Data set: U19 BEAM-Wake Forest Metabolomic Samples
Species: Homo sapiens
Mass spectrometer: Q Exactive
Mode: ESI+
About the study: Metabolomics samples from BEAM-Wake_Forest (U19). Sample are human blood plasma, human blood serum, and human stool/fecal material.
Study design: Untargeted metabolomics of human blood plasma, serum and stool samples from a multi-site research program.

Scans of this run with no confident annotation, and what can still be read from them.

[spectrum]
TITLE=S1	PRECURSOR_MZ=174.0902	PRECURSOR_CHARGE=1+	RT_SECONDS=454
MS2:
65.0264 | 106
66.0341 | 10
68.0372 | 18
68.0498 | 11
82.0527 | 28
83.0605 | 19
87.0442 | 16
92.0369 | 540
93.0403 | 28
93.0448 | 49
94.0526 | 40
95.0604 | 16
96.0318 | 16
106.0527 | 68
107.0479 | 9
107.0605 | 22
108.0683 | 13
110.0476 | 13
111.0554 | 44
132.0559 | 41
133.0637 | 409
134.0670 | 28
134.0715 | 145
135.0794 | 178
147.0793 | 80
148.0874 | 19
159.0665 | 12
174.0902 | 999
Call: Mass differences fit HCN to 147.0793. Fragments with one fitting formula: 134.0715 C7H8N3+, 132.0559 C7H6N3+. Formula: undetermined. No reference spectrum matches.

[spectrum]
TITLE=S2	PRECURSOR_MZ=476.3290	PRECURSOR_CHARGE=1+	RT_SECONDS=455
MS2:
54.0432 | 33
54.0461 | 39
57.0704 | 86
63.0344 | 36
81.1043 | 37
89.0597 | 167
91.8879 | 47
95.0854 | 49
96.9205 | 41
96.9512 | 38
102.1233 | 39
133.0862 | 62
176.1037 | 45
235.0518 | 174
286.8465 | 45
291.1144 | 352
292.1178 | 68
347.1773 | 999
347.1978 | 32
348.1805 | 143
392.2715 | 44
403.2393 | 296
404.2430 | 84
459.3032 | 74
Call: [M+NH4]+ of C28H43O3P; best candidate, uncertain: bis(2,4-ditert-butylphenyl) hydrogen phosphite, CC(C)(C)c1ccc(OP(O)Oc2ccc(C(C)(C)C)cc2C(C)(C)C)c(C(C)(C)C)c1. Class: Benzene and substituted derivatives.
Annotated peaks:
57.0704 C4H9+
95.0854 C7H11+
235.0518 C12H12O3P+
291.1144 C16H20O3P+ (loss of C12H27N)
347.1773 C20H28O3P+ (loss of C8H19N)
403.2393 C24H36O3P+ (loss of C4H11N)
459.3032 C28H44O3P+ (loss of NH3)
Structure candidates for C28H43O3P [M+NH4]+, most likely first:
56% bis(2,4-ditert-butylphenyl) hydrogen phosphite, CC(C)(C)c1ccc(OP(O)Oc2ccc(C(C)(C)C)cc2C(C)(C)C)c(C(C)(C)C)c1
44% something else

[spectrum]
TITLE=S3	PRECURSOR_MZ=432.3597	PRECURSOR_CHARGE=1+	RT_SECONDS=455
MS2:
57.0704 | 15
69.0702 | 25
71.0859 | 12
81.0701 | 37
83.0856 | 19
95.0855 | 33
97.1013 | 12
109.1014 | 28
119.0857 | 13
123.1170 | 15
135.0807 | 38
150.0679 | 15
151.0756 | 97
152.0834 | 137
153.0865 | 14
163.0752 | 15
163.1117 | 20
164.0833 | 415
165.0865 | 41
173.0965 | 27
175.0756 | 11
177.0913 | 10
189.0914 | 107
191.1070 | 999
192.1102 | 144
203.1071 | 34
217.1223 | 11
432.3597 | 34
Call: Fragments with one fitting formula: 151.0756 C9H11O2+. Candidate ion formulas, none certain: C26H46N3O2+ 0.44. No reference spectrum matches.

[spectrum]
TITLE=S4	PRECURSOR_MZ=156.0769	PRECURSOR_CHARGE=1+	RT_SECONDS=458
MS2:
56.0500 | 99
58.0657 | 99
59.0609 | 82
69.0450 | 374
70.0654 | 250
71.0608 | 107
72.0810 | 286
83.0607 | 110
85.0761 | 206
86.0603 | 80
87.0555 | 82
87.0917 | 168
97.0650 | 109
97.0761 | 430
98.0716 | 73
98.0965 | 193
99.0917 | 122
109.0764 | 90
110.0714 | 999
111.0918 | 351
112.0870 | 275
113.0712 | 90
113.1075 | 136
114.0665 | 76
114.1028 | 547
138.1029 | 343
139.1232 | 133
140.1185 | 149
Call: [M+H]+ of C6H9N3O2; best candidate, uncertain: histidine, NC(Cc1c[nH]cn1)C(=O)O.
Annotated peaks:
56.0500 C3H6N+ (loss of C3H4N2O2)
58.0657 C3H8N+ (loss of C3H2N2O2)
59.0609 C2H7N2+ (loss of C4H3NO2)
69.0450 C3H5N2+ (loss of C3H5NO2)
70.0654 C4H8N+ (loss of C2H2N2O2)
71.0608 C3H7N2+ (loss of C3H3NO2)
72.0810 C4H10N+ (loss of C2N2O2)
83.0607 C4H7N2+ (loss of C2H3NO2)
85.0761 C4H9N2+ (loss of C2HNO2)
86.0603 C4H8NO+ (loss of C2H2N2O)
87.0555 C3H7N2O+ (loss of C3H3NO)
97.0761 C5H9N2+ (loss of CHNO2)
98.0716 C4H8N3+ (loss of C2H2O2)
110.0714 C5H8N3+ (loss of CH2O2)
112.0870 C5H10N3+ (loss of CO2)
113.0712 C5H9N2O+ (loss of HNCO)
114.0665 C4H8N3O+ (loss of C2H2O)
Structure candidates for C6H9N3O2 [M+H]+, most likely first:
62% histidine, NC(Cc1c[nH]cn1)C(=O)O
38% something else

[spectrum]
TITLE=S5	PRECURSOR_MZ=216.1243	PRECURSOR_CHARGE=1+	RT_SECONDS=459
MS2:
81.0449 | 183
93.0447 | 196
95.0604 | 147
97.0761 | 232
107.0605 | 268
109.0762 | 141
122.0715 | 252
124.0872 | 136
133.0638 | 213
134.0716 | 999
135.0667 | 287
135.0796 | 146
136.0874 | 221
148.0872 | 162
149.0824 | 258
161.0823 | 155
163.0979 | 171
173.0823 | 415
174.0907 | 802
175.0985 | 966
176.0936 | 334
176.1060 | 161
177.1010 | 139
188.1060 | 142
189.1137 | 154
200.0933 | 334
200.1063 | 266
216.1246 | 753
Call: Ion formula C11H14N5+; adduct and structure open. A better scan would help confirm this.
Annotated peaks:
81.0449 C4H5N2+ (loss of C7H9N3)
93.0447 C5H5N2+ (loss of C6H9N3)
95.0604 C5H7N2+ (loss of C6H7N3)
97.0761 C5H9N2+ (loss of C6H5N3)
107.0605 C6H7N2+ (loss of C5H7N3)
109.0762 C6H9N2+ (loss of C5H5N3)
122.0715 C6H8N3+ (loss of C5H6N2)
124.0872 C6H10N3+ (loss of C5H4N2)
133.0638 C7H7N3+•
134.0716 C7H8N3+ (loss of C4H6N2)
135.0667 C6H7N4+ (loss of C5H7N)
135.0796 C7H9N3+•
136.0874 C7H10N3+ (loss of C4H4N2)
148.0872 C8H10N3+ (loss of C3H4N2)
149.0824 C7H9N4+ (loss of C4H5N)
161.0823 C8H9N4+ (loss of C3H5N)
163.0979 C8H11N4+ (loss of C3H3N)
173.0823 C9H9N4+ (loss of C2H5N)
174.0907 C9H10N4+•
175.0985 C9H11N4+ (loss of C2H3N)
176.0936 C8H10N5+ (loss of C3H4)
176.1060 C9H12N4+•
188.1060 C10H12N4+•
189.1137 C10H13N4+ (loss of HCN)
200.0933 C10H10N5+ (loss of CH4)
200.1063 C11H12N4+•
216.1246 C11H14N5+ (precursor)

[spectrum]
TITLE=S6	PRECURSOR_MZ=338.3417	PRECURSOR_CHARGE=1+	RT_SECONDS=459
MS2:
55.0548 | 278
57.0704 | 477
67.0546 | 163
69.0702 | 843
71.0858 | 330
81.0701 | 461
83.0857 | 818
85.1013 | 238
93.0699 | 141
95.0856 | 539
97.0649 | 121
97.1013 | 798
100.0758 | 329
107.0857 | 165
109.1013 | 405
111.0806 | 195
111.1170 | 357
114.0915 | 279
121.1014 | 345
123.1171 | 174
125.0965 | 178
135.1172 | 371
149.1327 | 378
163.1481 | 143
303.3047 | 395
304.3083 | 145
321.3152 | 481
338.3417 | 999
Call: C22H44NO+; most likely C22H43NO as [M+H]+. No structure assigned. Class: Fatty Acyls.
Annotated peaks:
55.0548 C4H7+
57.0704 C4H9+
67.0546 C5H7+
69.0702 C5H9+
71.0858 C5H11+
81.0701 C6H9+
83.0857 C6H11+
85.1013 C6H13+
93.0699 C7H9+
95.0856 C7H11+
97.0649 C6H9O+
97.1013 C7H13+
100.0758 C5H10NO+
107.0857 C8H11+
109.1013 C8H13+
111.0806 C7H11O+
111.1170 C8H15+
114.0915 C6H12NO+
121.1014 C9H13+
123.1171 C9H15+
125.0965 C8H13O+
135.1172 C10H15+
149.1327 C11H17+ (loss of C11H27NO)
163.1481 C12H19+ (loss of C10H25NO)
303.3047 C22H39+ (loss of H2O + NH3)
321.3152 C22H41O+ (loss of NH3)
338.3417 C22H44NO+ (precursor)

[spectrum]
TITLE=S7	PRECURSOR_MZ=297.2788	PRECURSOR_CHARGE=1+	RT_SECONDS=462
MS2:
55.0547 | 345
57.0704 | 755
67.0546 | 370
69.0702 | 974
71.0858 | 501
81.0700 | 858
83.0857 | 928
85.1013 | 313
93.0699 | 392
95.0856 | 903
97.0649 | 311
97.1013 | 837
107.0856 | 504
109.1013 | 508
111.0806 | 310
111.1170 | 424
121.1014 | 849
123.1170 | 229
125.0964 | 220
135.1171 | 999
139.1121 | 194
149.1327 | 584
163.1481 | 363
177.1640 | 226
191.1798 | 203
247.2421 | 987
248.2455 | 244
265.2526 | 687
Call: Tentatively the lipid FA 18:1 methyl ester (C19H36O2, [M+H]+).
Annotated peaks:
55.0547 C4H7+
57.0704 C4H9+
67.0546 C5H7+
69.0702 C5H9+
71.0858 C5H11+
81.0700 C6H9+
83.0857 C6H11+
85.1013 C6H13+
93.0699 C7H9+
95.0856 C7H11+
97.0649 C6H9O+
97.1013 C7H13+
107.0856 C8H11+ (loss of C11H26O2)
109.1013 C8H13+ (loss of C11H24O2)
111.0806 C7H11O+ (loss of C12H26O)
111.1170 C8H15+ (loss of C11H22O2)
121.1014 C9H13+ (loss of C10H24O2)
123.1170 C9H15+ (loss of C10H22O2)
125.0964 C8H13O+ (loss of C11H24O)
135.1171 C10H15+ (loss of C9H22O2)
139.1121 C9H15O+ (loss of C10H22O)
149.1327 C11H17+ (loss of C8H20O2)
163.1481 C12H19+ (loss of C7H18O2)
247.2421 C18H31+ (loss of CH6O2)
265.2526 C18H33O+ (loss of CH4O)

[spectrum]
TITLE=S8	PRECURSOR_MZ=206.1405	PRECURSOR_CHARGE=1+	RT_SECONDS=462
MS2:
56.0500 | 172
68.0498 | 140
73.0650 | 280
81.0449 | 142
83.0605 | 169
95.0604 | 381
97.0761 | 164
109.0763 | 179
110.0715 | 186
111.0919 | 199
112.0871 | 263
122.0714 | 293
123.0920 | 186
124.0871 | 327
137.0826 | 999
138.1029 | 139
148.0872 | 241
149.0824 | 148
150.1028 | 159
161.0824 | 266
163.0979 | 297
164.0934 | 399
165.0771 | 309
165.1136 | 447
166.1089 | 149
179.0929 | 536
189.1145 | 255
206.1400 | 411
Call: Tentative composition C10H16N5+.
Annotated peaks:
56.0500 C3H6N+ (loss of C7H10N4)
68.0498 C4H6N+ (loss of C6H10N4)
81.0449 C4H5N2+ (loss of C6H11N3)
83.0605 C4H7N2+ (loss of C6H9N3)
95.0604 C5H7N2+ (loss of C5H9N3)
97.0761 C5H9N2+ (loss of C5H7N3)
109.0763 C6H9N2+ (loss of C4H7N3)
110.0715 C5H8N3+ (loss of C5H8N2)
111.0919 C6H11N2+ (loss of C4H5N3)
112.0871 C5H10N3+ (loss of C5H6N2)
122.0714 C6H8N3+ (loss of C4H8N2)
123.0920 C7H11N2+ (loss of C3H5N3)
124.0871 C6H10N3+ (loss of C4H6N2)
137.0826 C6H9N4+ (loss of C4H7N)
138.1029 C7H12N3+ (loss of C3H4N2)
148.0872 C8H10N3+ (loss of C2H6N2)
149.0824 C7H9N4+ (loss of C3H7N)
150.1028 C8H12N3+ (loss of C2H4N2)
161.0824 C8H9N4+ (loss of C2H7N)
163.0979 C8H11N4+ (loss of C2H5N)
164.0934 C7H10N5+ (loss of C3H6)
165.1136 C8H13N4+ (loss of C2H3N)
166.1089 C7H12N5+ (loss of C3H4)
189.1145 C10H13N4+ (loss of NH3)
206.1400 C10H16N5+ (precursor)

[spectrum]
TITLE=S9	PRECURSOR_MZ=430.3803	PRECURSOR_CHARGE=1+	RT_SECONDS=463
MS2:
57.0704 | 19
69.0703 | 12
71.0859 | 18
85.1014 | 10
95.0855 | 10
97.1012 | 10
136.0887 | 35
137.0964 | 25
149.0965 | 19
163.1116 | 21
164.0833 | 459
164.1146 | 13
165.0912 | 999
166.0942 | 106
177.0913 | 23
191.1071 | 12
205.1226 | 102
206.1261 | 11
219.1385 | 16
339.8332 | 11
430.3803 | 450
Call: Fragments with one fitting formula: 165.0912 C10H13O2+. Formula: undetermined. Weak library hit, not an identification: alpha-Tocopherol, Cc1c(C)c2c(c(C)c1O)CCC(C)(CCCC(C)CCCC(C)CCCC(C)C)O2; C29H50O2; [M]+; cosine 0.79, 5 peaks.

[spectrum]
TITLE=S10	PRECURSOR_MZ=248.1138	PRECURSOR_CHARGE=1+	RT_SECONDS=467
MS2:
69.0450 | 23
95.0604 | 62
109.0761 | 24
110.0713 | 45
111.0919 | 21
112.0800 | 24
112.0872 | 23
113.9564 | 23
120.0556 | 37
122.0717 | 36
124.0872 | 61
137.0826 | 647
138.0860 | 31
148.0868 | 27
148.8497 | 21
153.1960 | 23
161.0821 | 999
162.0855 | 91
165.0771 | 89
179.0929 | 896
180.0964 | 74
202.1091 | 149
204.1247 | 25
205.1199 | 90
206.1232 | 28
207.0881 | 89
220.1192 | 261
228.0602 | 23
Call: Tentative composition C11H14N5O2+.
Annotated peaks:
95.0604 C5H7N2+ (loss of C6H7N3O2)
110.0713 C5H8N3+ (loss of C6H6N2O2)
124.0872 C6H10N3+ (loss of C5H4N2O2)
137.0826 C6H9N4+ (loss of C5H5NO2)
161.0821 C8H9N4+ (loss of C3H5NO2)
165.0771 C7H9N4O+ (loss of C4H5NO)
179.0929 C8H11N4O+ (loss of C3H3NO)
202.1091 C10H12N5+ (loss of CH2O2)
207.0881 C9H11N4O2+ (loss of C2H3N)
220.1192 C10H14N5O+ (loss of CO)

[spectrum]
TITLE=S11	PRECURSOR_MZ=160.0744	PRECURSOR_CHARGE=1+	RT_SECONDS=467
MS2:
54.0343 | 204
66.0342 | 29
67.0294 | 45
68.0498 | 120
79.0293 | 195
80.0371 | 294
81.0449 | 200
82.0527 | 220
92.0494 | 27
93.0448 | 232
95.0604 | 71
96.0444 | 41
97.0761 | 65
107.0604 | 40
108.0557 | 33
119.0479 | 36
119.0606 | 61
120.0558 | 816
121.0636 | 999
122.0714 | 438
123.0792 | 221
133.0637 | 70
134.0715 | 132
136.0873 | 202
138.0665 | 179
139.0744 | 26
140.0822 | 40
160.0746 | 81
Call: Fragments with one fitting formula: 120.0558 C6H6N3+, 119.0606 C7H7N2+, 97.0761 C5H9N2+, 93.0448 C5H5N2+, 68.0498 C4H6N+, 54.0343 C3H4N+. Formula: undetermined. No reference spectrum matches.

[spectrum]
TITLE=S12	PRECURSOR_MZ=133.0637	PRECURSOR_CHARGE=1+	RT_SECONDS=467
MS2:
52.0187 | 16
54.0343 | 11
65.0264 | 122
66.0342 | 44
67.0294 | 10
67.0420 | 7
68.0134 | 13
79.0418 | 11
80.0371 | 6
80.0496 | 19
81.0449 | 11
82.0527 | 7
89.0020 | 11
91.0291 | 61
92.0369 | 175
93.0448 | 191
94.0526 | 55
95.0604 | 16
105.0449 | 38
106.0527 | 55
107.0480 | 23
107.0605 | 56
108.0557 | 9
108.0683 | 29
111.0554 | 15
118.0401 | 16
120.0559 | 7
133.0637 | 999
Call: Mass differences fit HCN to 106.0527. Fragments with one fitting formula: 118.0401 C6H4N3+, 105.0449 C6H5N2+, 93.0448 C5H5N2+, 91.0291 C5H3N2+, 67.0294 C3H3N2+, 66.0342 C4H4N+. Formula: undetermined. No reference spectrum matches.

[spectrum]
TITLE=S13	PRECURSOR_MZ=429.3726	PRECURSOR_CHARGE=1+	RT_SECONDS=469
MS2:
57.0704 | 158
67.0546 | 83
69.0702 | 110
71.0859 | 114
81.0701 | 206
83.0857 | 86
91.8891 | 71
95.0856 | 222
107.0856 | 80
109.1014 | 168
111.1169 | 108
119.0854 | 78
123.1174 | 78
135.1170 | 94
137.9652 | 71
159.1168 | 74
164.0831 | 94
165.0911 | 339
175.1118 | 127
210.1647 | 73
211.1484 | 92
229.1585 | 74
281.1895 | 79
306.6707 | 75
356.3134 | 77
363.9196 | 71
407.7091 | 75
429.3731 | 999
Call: C29H49O2+; most likely C29H48O2 as [M+H]+. No structure assigned.
Annotated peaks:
57.0704 C4H9+
67.0546 C5H7+
69.0702 C5H9+
71.0859 C5H11+
81.0701 C6H9+
83.0857 C6H11+
95.0856 C7H11+
107.0856 C8H11+
109.1014 C8H13+
111.1169 C8H15+
119.0854 C9H11+
123.1174 C9H15+
135.1170 C10H15+
159.1168 C12H15+
164.0831 C10H12O2+•
165.0911 C10H13O2+
175.1118 C12H15O+
211.1484 C16H19+
229.1585 C16H21O+
429.3731 C29H49O2+ (precursor)
Structure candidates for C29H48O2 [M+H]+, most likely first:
21% Stigmastane-3,6-dione, CCC(CCC(C)C1CCC2C3CC(=O)C4CC(=O)CCC4(C)C3CCC12C)C(C)C
10% CCC(CCC(C)C1CCC2C3C(=O)C=C4CC(O)CCC4(C)C3CCC12C)C(C)C
9% CCC(C)CCC(C)C1CCC2C3CCC4C=C(OC(C)=O)CCC4(C)C3CCC12C
4% CCC(CCC(C)C1CCC2C3C(C=O)=C4CC(O)CCC4(C)C3CCC12C)C(C)C
56% something else

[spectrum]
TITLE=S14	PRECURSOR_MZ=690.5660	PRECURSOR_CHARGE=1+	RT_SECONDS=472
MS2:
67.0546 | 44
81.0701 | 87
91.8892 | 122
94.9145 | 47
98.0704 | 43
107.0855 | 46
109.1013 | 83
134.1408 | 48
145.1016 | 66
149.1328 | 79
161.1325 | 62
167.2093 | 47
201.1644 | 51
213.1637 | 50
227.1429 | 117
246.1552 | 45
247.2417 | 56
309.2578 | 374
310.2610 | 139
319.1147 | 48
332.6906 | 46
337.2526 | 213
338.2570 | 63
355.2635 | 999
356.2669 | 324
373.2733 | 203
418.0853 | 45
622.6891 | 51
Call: C42H76NO6+; most likely C42H72O6 as [M+NH4]+. No structure assigned. Class: Steroids and steroid derivatives.
Annotated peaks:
67.0546 C5H7+
81.0701 C6H9+
107.0855 C8H11+
109.1013 C8H13+
145.1016 C11H13+
149.1328 C11H17+
161.1325 C12H17+
201.1644 C15H21+
213.1637 C16H21+
227.1429 C16H19O+
247.2417 C18H31+
309.2578 C23H33+
337.2526 C24H33O+
355.2635 C24H35O2+
373.2733 C24H37O3+
Structure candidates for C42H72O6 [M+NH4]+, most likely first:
12% CCCCCCCCC=CCCCCCCCC(=O)OC1CCC2(C)C(C1)CC(O)C1C2CC(O)C2(C)C(C(C)CCC(=O)O)CCC12
5% CCCCCCC(O)CCCCCCCCCCC(=O)OC1CCC2(C)C(CCC3C2CC(=O)C2(C)C(C(C)CCC(=O)O)CCC32)C1 (in silico)
83% something else

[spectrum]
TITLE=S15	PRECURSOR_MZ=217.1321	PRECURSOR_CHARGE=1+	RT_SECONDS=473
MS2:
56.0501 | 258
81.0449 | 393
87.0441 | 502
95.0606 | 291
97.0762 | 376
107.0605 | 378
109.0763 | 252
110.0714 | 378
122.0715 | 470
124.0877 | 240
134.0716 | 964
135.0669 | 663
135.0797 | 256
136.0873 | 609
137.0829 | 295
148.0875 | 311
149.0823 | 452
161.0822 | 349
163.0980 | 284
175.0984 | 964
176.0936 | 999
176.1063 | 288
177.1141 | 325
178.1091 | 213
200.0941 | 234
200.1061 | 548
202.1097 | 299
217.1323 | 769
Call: Mass differences fit NH3 to 200.1061. Fragments with one fitting formula: 163.0980 C8H11N4+, 161.0822 C8H9N4+, 149.0823 C7H9N4+, 148.0875 C8H10N3+, 109.0763 C6H9N2+, 107.0605 C6H7N2+, 97.0762 C5H9N2+, 95.0606 C5H7N2+, 81.0449 C4H5N2+. Formula: undetermined. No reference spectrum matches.

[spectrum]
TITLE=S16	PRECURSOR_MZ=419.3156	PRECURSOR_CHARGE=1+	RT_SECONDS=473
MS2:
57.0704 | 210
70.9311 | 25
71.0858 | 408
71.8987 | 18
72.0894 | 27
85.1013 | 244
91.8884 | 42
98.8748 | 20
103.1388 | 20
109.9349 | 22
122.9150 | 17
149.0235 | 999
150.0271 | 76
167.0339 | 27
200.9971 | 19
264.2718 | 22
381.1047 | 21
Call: Candidate ion formulas, none certain: C26H43O4+ 0.89. If right, neutral C26H42O4, [M+H]+. Assuming C26H43O4+: fragment formulas: 149.0235 C8H5O3+, 85.1013 C6H13+, 71.0858 C5H11+, 57.0704 C4H9+. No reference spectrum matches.

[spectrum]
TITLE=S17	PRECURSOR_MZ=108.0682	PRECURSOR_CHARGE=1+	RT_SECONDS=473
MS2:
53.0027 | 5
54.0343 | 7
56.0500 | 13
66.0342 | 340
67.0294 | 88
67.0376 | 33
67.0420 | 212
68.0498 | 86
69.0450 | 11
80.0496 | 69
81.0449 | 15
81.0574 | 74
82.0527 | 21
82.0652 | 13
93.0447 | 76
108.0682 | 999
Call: Mass differences fit HCN to 81.0574. Fragments with one fitting formula: 93.0447 C5H5N2+, 80.0496 C5H6N+, 68.0498 C4H6N+, 67.0294 C3H3N2+, 66.0342 C4H4N+. Formula: undetermined. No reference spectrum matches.

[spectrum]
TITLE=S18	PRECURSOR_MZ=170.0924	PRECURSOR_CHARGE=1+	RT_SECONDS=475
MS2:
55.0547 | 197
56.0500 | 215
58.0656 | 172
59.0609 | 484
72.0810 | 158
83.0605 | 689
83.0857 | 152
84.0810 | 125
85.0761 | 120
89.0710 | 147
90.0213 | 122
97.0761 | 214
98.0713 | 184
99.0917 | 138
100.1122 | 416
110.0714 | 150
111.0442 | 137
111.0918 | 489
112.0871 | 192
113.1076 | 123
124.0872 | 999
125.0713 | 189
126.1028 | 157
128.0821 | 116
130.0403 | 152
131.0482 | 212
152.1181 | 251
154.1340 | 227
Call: C7H12N3O2+; most likely C7H11N3O2 as [M+H]+. No structure assigned.
Annotated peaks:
55.0547 C4H7+ (loss of C3H5N3O2)
56.0500 C3H6N+ (loss of C4H6N2O2)
58.0656 C3H8N+ (loss of C4H4N2O2)
59.0609 C2H7N2+ (loss of C5H5NO2)
72.0810 C4H10N+ (loss of C3H2N2O2)
83.0605 C4H7N2+ (loss of C3H5NO2)
83.0857 C6H11+ (loss of CHN3O2)
84.0810 C5H10N+ (loss of C2H2N2O2)
85.0761 C4H9N2+ (loss of C3H3NO2)
89.0710 C3H9N2O+ (loss of C4H3NO)
97.0761 C5H9N2+ (loss of C2H3NO2)
98.0713 C4H8N3+ (loss of C3H4O2)
99.0917 C5H11N2+ (loss of C2HNO2)
110.0714 C5H8N3+ (loss of C2H4O2)
111.0442 C6H7O2+ (loss of CH5N3)
111.0918 C6H11N2+ (loss of CHNO2)
112.0871 C5H10N3+ (loss of C2H2O2)
124.0872 C6H10N3+ (loss of CH2O2)
125.0713 C6H9N2O+ (loss of CH3NO)
126.1028 C6H12N3+ (loss of CO2)
128.0821 C5H10N3O+ (loss of C2H2O)
Structure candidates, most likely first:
6% 1-Methyl-L-histidine, Cn1cnc(CC(N)C(=O)O)c1 as [M+H]+
6% 3-methylhistidine, C[n+]1c[nH]cc1CC(N)C(=O)O as [M+H]+
4% 2-(1H-imidazol-5-ylmethylamino)propanoic acid, CC(NCc1cnc[nH]1)C(=O)O as [M+H]+
84% something else

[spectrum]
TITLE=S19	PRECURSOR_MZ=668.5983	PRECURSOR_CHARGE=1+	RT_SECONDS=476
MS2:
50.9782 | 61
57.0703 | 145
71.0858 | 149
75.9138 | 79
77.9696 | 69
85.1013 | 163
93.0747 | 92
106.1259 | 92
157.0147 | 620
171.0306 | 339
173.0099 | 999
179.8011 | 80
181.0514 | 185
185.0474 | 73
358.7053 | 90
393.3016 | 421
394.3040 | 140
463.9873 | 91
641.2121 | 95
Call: Fragments with one fitting formula: 85.1013 C6H13+, 71.0858 C5H11+, 57.0703 C4H9+. Formula: undetermined. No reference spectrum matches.
